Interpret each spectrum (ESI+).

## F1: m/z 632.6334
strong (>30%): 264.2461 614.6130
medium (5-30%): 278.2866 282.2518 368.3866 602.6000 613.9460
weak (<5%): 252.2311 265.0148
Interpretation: Composition C42H82NO2+; not identified further. This scan alone may not settle the call. Elutes at 25.2 min.

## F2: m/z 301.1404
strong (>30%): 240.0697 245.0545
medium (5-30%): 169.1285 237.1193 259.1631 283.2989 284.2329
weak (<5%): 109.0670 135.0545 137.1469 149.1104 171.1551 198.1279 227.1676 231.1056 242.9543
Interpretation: Composition C16H22NaO4+; not identified further. This ion alone may not settle the call. Some main peaks are unassigned, so the spectrum may be mixed. Elutes at 25.3 min.

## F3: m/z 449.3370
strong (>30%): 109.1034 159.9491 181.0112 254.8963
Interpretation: Best ion formula, uncertain: C26H45N2O4+. This scan alone may not settle the call. Elutes at 25.4 min.

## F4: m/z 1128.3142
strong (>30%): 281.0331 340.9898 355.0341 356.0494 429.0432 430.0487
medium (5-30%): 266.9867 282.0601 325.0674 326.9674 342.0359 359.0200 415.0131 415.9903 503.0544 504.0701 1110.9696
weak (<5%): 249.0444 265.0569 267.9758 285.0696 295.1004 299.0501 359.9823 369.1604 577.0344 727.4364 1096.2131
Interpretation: Likely siloxane background ion. This scan alone may not settle the call. Estimated probability 0.93. Elutes at 25.4 min.

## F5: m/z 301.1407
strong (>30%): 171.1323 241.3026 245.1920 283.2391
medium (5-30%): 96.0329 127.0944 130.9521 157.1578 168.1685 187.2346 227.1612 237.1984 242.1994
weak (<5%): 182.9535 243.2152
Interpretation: Best ion formula, uncertain: C16H22NaO4+. This scan alone may not settle the call. Some main peaks are unassigned, so the spectrum may be mixed. Elutes at 25.5 min.

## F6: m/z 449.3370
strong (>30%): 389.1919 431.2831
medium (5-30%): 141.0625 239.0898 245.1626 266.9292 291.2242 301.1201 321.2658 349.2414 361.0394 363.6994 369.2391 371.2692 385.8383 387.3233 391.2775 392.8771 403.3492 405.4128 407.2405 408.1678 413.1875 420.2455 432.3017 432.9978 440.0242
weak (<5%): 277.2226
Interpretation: Best ion formula, uncertain: C26H45N2O4+. This scan alone may not settle the call. Some main peaks are unassigned, so the spectrum may be mixed. Elutes at 25.4 min.

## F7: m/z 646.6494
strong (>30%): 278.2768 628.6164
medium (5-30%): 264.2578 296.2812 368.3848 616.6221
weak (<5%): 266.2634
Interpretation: Composition C43H84NO2+; not identified further. This scan alone may not settle the call. Some main peaks are unassigned, so the spectrum may be mixed. Elutes at 25.5 min.

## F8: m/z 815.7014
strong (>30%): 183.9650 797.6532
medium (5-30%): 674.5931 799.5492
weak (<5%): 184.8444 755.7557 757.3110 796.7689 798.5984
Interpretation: Best ion formula, uncertain: C47H96N2O6P+. This scan alone may not settle the call. Some main peaks are unassigned, so the spectrum may be mixed. Elutes at 25.2 min.

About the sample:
Organism or sample type: Homo sapiens
Acquired on: LTQ Velos ETD
Study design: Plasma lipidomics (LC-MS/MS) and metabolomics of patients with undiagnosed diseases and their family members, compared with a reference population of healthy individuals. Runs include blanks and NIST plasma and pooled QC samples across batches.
Material: blood plasma
Clinical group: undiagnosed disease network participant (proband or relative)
Method: LC-MS/MS lipidomics, positive mode
Data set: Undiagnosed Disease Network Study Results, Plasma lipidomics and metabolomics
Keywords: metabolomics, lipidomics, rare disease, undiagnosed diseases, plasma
